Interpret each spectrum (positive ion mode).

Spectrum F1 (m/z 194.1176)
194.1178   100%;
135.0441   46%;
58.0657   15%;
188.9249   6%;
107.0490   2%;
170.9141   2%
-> Tentatively (4-carboxyphenyl)methyl-trimethylazanium, C[N+](C)(C)Cc1ccc(C(=O)O)cc1 (C11H16NO2, [M]+). Confidence 0.57. RT 0.3 min.
Chance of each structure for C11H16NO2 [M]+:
  (4-carboxyphenyl)methyl-trimethylazanium, C[N+](C)(C)Cc1ccc(C(=O)O)cc1 (0.57)
  (3-carboxyphenyl)methyl-trimethylazanium, C[N+](C)(C)Cc1cccc(C(=O)O)c1 (0.06)
  other (0.37)
Fragment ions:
  m/z 58.0657 C3H8N+
  m/z 107.0490 C7H7O+ (C4H9NO lost)
  m/z 135.0441 C8H7O2+ (C3H9N lost)
  m/z 194.1178 C11H16NO2+ precursor

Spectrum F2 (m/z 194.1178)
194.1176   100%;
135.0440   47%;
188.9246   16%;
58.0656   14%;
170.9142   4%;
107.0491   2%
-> [M]+ of C11H16NO2; a weak lead is (4-carboxyphenyl)methyl-trimethylazanium, C[N+](C)(C)Cc1ccc(C(=O)O)cc1 or something close to it. Confidence 0.52. RT 0.8 min.
Chance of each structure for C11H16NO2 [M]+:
  (4-carboxyphenyl)methyl-trimethylazanium, C[N+](C)(C)Cc1ccc(C(=O)O)cc1 (0.39)
  (3-carboxyphenyl)methyl-trimethylazanium, C[N+](C)(C)Cc1cccc(C(=O)O)c1 (0.03)
  other (0.58)
Fragment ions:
  m/z 58.0656 C3H8N+
  m/z 107.0491 C7H7O+ (C4H9NO lost)
  m/z 135.0440 C8H7O2+ (C3H9N lost)
  m/z 194.1176 C11H16NO2+ precursor

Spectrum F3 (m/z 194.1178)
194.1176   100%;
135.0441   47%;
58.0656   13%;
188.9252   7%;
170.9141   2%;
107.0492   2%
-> Tentatively (4-carboxyphenyl)methyl-trimethylazanium, C[N+](C)(C)Cc1ccc(C(=O)O)cc1 (C11H16NO2, [M]+). Confidence 0.57. RT 1.0 min.
Chance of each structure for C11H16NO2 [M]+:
  (4-carboxyphenyl)methyl-trimethylazanium, C[N+](C)(C)Cc1ccc(C(=O)O)cc1 (0.57)
  (3-carboxyphenyl)methyl-trimethylazanium, C[N+](C)(C)Cc1cccc(C(=O)O)c1 (0.06)
  other (0.37)
Fragment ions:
  m/z 58.0656 C3H8N+
  m/z 107.0492 C7H7O+ (C4H9NO lost)
  m/z 135.0441 C8H7O2+ (C3H9N lost)
  m/z 194.1176 C11H16NO2+ precursor

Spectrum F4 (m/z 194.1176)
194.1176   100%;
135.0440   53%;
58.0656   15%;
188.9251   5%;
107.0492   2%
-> Tentatively (4-carboxyphenyl)methyl-trimethylazanium, C[N+](C)(C)Cc1ccc(C(=O)O)cc1 (C11H16NO2, [M]+). Confidence 0.58. RT 1.3 min.
Chance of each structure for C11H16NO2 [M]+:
  (4-carboxyphenyl)methyl-trimethylazanium, C[N+](C)(C)Cc1ccc(C(=O)O)cc1 (0.58)
  (3-carboxyphenyl)methyl-trimethylazanium, C[N+](C)(C)Cc1cccc(C(=O)O)c1 (0.06)
  other (0.36)
Fragment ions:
  m/z 58.0656 C3H8N+
  m/z 135.0440 C8H7O2+ (C3H9N lost)
  m/z 194.1176 C11H16NO2+ precursor

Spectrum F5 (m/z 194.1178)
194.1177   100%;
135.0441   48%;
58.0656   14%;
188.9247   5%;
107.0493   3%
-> Tentatively (4-carboxyphenyl)methyl-trimethylazanium, C[N+](C)(C)Cc1ccc(C(=O)O)cc1 (C11H16NO2, [M]+). Confidence 0.58. RT 1.6 min.
Chance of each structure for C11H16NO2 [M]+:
  (4-carboxyphenyl)methyl-trimethylazanium, C[N+](C)(C)Cc1ccc(C(=O)O)cc1 (0.58)
  (3-carboxyphenyl)methyl-trimethylazanium, C[N+](C)(C)Cc1cccc(C(=O)O)c1 (0.06)
  other (0.36)
Fragment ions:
  m/z 58.0656 C3H8N+
  m/z 107.0493 C7H7O+ (C4H9NO lost)
  m/z 135.0441 C8H7O2+ (C3H9N lost)
  m/z 194.1177 C11H16NO2+ precursor

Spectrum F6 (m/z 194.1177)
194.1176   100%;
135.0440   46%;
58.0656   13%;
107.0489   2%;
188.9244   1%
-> Tentatively (4-carboxyphenyl)methyl-trimethylazanium, C[N+](C)(C)Cc1ccc(C(=O)O)cc1 (C11H16NO2, [M]+). Confidence 0.58. RT 2.1 min.
Chance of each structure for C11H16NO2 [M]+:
  (4-carboxyphenyl)methyl-trimethylazanium, C[N+](C)(C)Cc1ccc(C(=O)O)cc1 (0.58)
  (3-carboxyphenyl)methyl-trimethylazanium, C[N+](C)(C)Cc1cccc(C(=O)O)c1 (0.06)
  other (0.36)
Fragment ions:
  m/z 58.0656 C3H8N+
  m/z 135.0440 C8H7O2+ (C3H9N lost)
  m/z 194.1176 C11H16NO2+ precursor

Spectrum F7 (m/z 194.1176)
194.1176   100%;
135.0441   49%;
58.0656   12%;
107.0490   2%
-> Tentatively (4-carboxyphenyl)methyl-trimethylazanium, C[N+](C)(C)Cc1ccc(C(=O)O)cc1 (C11H16NO2, [M]+). Confidence 0.58. RT 2.3 min.
Chance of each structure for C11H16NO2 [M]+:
  (4-carboxyphenyl)methyl-trimethylazanium, C[N+](C)(C)Cc1ccc(C(=O)O)cc1 (0.58)
  (3-carboxyphenyl)methyl-trimethylazanium, C[N+](C)(C)Cc1cccc(C(=O)O)c1 (0.06)
  other (0.36)
Fragment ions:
  m/z 58.0656 C3H8N+
  m/z 107.0490 C7H7O+ (C4H9NO lost)
  m/z 135.0441 C8H7O2+ (C3H9N lost)
  m/z 194.1176 C11H16NO2+ precursor

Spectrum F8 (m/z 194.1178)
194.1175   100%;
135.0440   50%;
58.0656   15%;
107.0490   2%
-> Tentatively (4-carboxyphenyl)methyl-trimethylazanium, C[N+](C)(C)Cc1ccc(C(=O)O)cc1 (C11H16NO2, [M]+). Confidence 0.58. RT 2.6 min.
Chance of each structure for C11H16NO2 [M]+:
  (4-carboxyphenyl)methyl-trimethylazanium, C[N+](C)(C)Cc1ccc(C(=O)O)cc1 (0.58)
  (3-carboxyphenyl)methyl-trimethylazanium, C[N+](C)(C)Cc1cccc(C(=O)O)c1 (0.06)
  other (0.36)
Fragment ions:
  m/z 58.0656 C3H8N+
  m/z 135.0440 C8H7O2+ (C3H9N lost)
  m/z 194.1175 C11H16NO2+ precursor

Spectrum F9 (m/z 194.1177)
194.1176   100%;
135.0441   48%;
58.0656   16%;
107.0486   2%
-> Tentatively (4-carboxyphenyl)methyl-trimethylazanium, C[N+](C)(C)Cc1ccc(C(=O)O)cc1 (C11H16NO2, [M]+). Confidence 0.57. RT 3.1 min.
Chance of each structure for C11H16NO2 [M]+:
  (4-carboxyphenyl)methyl-trimethylazanium, C[N+](C)(C)Cc1ccc(C(=O)O)cc1 (0.57)
  (3-carboxyphenyl)methyl-trimethylazanium, C[N+](C)(C)Cc1cccc(C(=O)O)c1 (0.06)
  other (0.37)
Fragment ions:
  m/z 58.0656 C3H8N+
  m/z 135.0441 C8H7O2+ (C3H9N lost)
  m/z 194.1176 C11H16NO2+ precursor

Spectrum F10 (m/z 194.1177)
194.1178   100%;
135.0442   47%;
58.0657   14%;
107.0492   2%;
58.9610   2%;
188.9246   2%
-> Tentatively (4-carboxyphenyl)methyl-trimethylazanium, C[N+](C)(C)Cc1ccc(C(=O)O)cc1 (C11H16NO2, [M]+). Confidence 0.58. RT 3.6 min.
Chance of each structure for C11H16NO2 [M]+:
  (4-carboxyphenyl)methyl-trimethylazanium, C[N+](C)(C)Cc1ccc(C(=O)O)cc1 (0.58)
  (3-carboxyphenyl)methyl-trimethylazanium, C[N+](C)(C)Cc1cccc(C(=O)O)c1 (0.06)
  other (0.36)
Fragment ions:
  m/z 58.0657 C3H8N+
  m/z 107.0492 C7H7O+ (C4H9NO lost)
  m/z 135.0442 C8H7O2+ (C3H9N lost)
  m/z 194.1178 C11H16NO2+ precursor

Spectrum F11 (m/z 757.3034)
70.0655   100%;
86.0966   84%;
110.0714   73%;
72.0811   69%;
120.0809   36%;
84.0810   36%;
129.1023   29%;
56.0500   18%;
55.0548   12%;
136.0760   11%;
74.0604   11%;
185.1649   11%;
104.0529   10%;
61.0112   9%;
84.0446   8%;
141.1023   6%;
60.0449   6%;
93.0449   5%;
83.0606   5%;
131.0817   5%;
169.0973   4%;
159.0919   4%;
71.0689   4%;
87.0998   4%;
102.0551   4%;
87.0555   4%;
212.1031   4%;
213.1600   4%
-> Low-mass fragments fit 141.1023 C7H13N2O+, 110.0714 C5H8N3+, 86.0966 C5H12N+, 84.0810 C5H10N+, 84.0446 C4H6NO+, 74.0604 C3H8NO+, 72.0811 C4H10N+, 70.0655 C4H8N+, 60.0449 C2H6NO+, 56.0500 C3H6N+, 55.0548 C4H7+. Commonly read as 110.0714 (histidine immonium), 86.0966 (leucine or isoleucine immonium), 84.0810 (lysine or pipecolate immonium), though other structures fit. RT 3.8 min.

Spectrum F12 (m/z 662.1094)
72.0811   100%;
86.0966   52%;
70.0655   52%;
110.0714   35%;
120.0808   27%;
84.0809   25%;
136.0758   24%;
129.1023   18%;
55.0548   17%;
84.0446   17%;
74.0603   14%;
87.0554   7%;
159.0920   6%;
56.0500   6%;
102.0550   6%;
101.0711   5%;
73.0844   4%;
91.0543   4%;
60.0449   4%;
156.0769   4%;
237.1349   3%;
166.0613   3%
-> Low-mass fragments fit 159.0920 C10H11N2+, 110.0714 C5H8N3+, 102.0550 C4H8NO2+, 101.0711 C4H9N2O+, 87.0554 C3H7N2O+, 86.0966 C5H12N+, 84.0809 C5H10N+, 84.0446 C4H6NO+, 74.0603 C3H8NO+, 72.0811 C4H10N+, 70.0655 C4H8N+, 56.0500 C3H6N+, 55.0548 C4H7+. Commonly read as 110.0714 (histidine immonium), 86.0966 (leucine or isoleucine immonium), 84.0809 (lysine or pipecolate immonium), though other structures fit. RT 3.9 min.

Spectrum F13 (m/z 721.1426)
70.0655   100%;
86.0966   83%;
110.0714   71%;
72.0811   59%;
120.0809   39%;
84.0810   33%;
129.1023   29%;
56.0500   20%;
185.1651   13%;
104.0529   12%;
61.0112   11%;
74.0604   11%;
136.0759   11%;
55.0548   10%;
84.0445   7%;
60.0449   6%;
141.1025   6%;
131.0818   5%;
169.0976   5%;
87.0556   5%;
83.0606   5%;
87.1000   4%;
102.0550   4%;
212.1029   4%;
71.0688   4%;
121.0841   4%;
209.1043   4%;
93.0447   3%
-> Low-mass fragments fit 169.0976 C8H13N2O2+, 141.1025 C7H13N2O+, 131.0818 C5H11N2O2+, 110.0714 C5H8N3+, 86.0966 C5H12N+, 84.0810 C5H10N+, 84.0445 C4H6NO+, 74.0604 C3H8NO+, 72.0811 C4H10N+, 70.0655 C4H8N+, 60.0449 C2H6NO+, 56.0500 C3H6N+, 55.0548 C4H7+. Commonly read as 110.0714 (histidine immonium), 86.0966 (leucine or isoleucine immonium), 84.0810 (lysine or pipecolate immonium), though other structures fit. RT 4.1 min.

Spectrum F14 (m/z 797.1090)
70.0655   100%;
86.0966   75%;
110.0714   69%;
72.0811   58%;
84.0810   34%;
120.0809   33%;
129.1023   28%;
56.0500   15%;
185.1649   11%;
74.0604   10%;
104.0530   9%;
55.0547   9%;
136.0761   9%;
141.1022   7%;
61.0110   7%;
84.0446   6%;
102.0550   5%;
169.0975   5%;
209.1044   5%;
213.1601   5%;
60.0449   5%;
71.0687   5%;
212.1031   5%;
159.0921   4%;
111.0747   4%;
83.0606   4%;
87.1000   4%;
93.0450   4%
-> Low-mass fragments fit 169.0975 C8H13N2O2+, 141.1022 C7H13N2O+, 110.0714 C5H8N3+, 102.0550 C4H8NO2+, 86.0966 C5H12N+, 84.0810 C5H10N+, 84.0446 C4H6NO+, 74.0604 C3H8NO+, 72.0811 C4H10N+, 70.0655 C4H8N+, 56.0500 C3H6N+, 55.0547 C4H7+. Commonly read as 110.0714 (histidine immonium), 86.0966 (leucine or isoleucine immonium), 84.0810 (lysine or pipecolate immonium), though other structures fit. RT 4.2 min.

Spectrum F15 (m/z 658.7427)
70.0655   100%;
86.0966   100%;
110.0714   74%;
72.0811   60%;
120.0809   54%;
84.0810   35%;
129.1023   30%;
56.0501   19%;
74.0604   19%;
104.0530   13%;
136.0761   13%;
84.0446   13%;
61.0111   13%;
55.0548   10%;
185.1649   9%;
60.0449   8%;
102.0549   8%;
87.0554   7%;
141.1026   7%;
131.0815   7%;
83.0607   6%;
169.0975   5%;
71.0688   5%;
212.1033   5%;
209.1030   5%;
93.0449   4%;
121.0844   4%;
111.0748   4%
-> Low-mass fragments fit 169.0975 C8H13N2O2+, 141.1026 C7H13N2O+, 131.0815 C5H11N2O2+, 110.0714 C5H8N3+, 102.0549 C4H8NO2+, 87.0554 C3H7N2O+, 86.0966 C5H12N+, 84.0810 C5H10N+, 84.0446 C4H6NO+, 83.0607 C4H7N2+, 74.0604 C3H8NO+, 72.0811 C4H10N+, 70.0655 C4H8N+, 60.0449 C2H6NO+, 56.0501 C3H6N+, 55.0548 C4H7+. Commonly read as 110.0714 (histidine immonium), 86.0966 (leucine or isoleucine immonium), 84.0810 (lysine or pipecolate immonium), though other structures fit. RT 4.2 min.

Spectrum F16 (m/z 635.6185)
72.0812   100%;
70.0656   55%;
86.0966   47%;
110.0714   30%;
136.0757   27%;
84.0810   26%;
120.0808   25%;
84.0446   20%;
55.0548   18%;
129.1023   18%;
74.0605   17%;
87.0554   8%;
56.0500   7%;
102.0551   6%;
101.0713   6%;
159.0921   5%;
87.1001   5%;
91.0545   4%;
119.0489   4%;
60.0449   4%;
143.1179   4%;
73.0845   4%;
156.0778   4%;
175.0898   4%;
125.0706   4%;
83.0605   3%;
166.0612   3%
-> Low-mass fragments fit 159.0921 C10H11N2+, 110.0714 C5H8N3+, 102.0551 C4H8NO2+, 101.0713 C4H9N2O+, 87.0554 C3H7N2O+, 86.0966 C5H12N+, 84.0810 C5H10N+, 84.0446 C4H6NO+, 74.0605 C3H8NO+, 72.0812 C4H10N+, 70.0656 C4H8N+, 56.0500 C3H6N+. Commonly read as 110.0714 (histidine immonium), 86.0966 (leucine or isoleucine immonium), 84.0810 (lysine or pipecolate immonium), though other structures fit. RT 4.2 min.

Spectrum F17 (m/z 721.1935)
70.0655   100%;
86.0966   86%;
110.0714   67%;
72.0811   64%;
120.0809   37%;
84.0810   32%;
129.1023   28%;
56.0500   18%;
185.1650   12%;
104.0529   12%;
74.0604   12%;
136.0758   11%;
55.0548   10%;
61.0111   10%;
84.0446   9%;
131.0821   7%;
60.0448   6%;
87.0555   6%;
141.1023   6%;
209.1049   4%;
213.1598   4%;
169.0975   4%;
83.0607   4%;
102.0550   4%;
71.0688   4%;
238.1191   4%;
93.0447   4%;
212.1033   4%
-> Low-mass fragments fit 141.1023 C7H13N2O+, 131.0821 C5H11N2O2+, 110.0714 C5H8N3+, 87.0555 C3H7N2O+, 86.0966 C5H12N+, 84.0810 C5H10N+, 84.0446 C4H6NO+, 74.0604 C3H8NO+, 72.0811 C4H10N+, 70.0655 C4H8N+, 60.0448 C2H6NO+, 56.0500 C3H6N+, 55.0548 C4H7+. Commonly read as 110.0714 (histidine immonium), 86.0966 (leucine or isoleucine immonium), 84.0810 (lysine or pipecolate immonium), though other structures fit. RT 4.2 min.

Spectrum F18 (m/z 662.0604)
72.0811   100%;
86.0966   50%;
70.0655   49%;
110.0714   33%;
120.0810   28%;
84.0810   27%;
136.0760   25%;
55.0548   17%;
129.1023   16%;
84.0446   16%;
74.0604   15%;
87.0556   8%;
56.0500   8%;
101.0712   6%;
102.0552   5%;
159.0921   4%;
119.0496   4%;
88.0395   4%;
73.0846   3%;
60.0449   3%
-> Low-mass fragments fit 110.0714 C5H8N3+, 101.0712 C4H9N2O+, 87.0556 C3H7N2O+, 86.0966 C5H12N+, 84.0810 C5H10N+, 84.0446 C4H6NO+, 74.0604 C3H8NO+, 72.0811 C4H10N+, 70.0655 C4H8N+, 56.0500 C3H6N+. Commonly read as 110.0714 (histidine immonium), 86.0966 (leucine or isoleucine immonium), 84.0810 (lysine or pipecolate immonium), though other structures fit. RT 4.3 min.

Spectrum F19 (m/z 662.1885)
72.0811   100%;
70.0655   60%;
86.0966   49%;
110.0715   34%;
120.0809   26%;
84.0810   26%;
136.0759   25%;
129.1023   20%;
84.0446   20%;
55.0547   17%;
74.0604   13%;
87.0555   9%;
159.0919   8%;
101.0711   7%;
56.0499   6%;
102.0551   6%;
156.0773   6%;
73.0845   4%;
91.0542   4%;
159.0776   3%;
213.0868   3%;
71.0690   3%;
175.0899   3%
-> Low-mass fragments fit 159.0919 C10H11N2+, 156.0773 C6H10N3O2+, 110.0715 C5H8N3+, 102.0551 C4H8NO2+, 101.0711 C4H9N2O+, 87.0555 C3H7N2O+, 86.0966 C5H12N+, 84.0810 C5H10N+, 84.0446 C4H6NO+, 74.0604 C3H8NO+, 72.0811 C4H10N+, 70.0655 C4H8N+, 56.0499 C3H6N+, 55.0547 C4H7+. Commonly read as 110.0715 (histidine immonium), 86.0966 (leucine or isoleucine immonium), 84.0810 (lysine or pipecolate immonium), though other structures fit. Tentative formulas, best first: C22H36N3O20+ 0.15. RT 4.3 min.

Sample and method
Species: Homo sapiens
Acquired on: Q Exactive
Sample: clinical group: rheumatoid arthritis; material: feces; treatment: Rox diet
Title: Pilot Data - Human Rheumatoid arthritis
